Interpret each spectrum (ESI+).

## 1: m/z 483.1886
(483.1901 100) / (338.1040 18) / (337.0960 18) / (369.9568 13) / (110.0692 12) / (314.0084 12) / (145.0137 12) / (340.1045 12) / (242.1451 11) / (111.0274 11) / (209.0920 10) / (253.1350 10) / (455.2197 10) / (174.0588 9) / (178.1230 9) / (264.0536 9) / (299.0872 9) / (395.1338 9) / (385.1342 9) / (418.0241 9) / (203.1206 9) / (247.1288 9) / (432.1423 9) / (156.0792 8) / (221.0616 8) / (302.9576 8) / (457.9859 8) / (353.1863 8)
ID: [M+K]+ of C24H32N2O6; best candidate, uncertain: JBIR-94, COc1cc(CCC(=O)NCCCCNC(=O)CCc2ccc(O)c(OC)c2)ccc1O. Class: Phenols. This ion alone may not settle the call. Estimated probability 0.54. tR 189 s.
Peak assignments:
  m/z 145.0137 C5H5O5+
  m/z 156.0792 C6H15KNO+
  m/z 178.1230 C11H16NO+
  m/z 203.1206 C12H20K+
  m/z 209.0920 C10H13N2O3+
  m/z 247.1288 C10H19N2O5+
  m/z 299.0872 C12H20KO6+
  m/z 314.0084 C13H9KNO6+
  m/z 337.0960 C17H18KN2O3+
  m/z 385.1342 C22H22KN2O2+
  m/z 395.1338 C20H24KN2O4+
  m/z 483.1901 C24H32KN2O6+ precursor

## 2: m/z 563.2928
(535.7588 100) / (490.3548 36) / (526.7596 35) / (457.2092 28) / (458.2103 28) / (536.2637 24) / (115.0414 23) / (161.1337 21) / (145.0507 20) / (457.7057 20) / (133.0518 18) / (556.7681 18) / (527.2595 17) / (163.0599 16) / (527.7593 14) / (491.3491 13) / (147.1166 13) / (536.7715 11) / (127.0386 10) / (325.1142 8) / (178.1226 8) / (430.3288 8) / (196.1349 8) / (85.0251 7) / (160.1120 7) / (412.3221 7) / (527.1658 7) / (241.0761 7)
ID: Low-mass fragments fit 161.1337 C12H17+, 160.1120 C11H14N+, 147.1166 C11H15+. tR 193 s.

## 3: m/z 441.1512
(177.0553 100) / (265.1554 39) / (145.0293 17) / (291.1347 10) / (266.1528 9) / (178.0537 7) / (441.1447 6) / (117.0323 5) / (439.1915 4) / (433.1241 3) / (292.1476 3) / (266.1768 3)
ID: Tentative composition C22H26NaO8+. This scan alone may not settle the call. Estimated probability 0.63. tR 213 s.
Peak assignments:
  m/z 145.0293 C9H5O2+
  m/z 177.0553 C10H9O3+
  m/z 265.1554 C17H22NaO+
  m/z 291.1347 C18H20NaO2+

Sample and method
Sample origin: Homo sapiens
Acquired on: impact
Method: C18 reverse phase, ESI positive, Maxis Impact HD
Clinical group: healthy
Extract: ethanol-water (9:1)
Material: feces
Time: day 12
Dataset: Malawi Legume Study
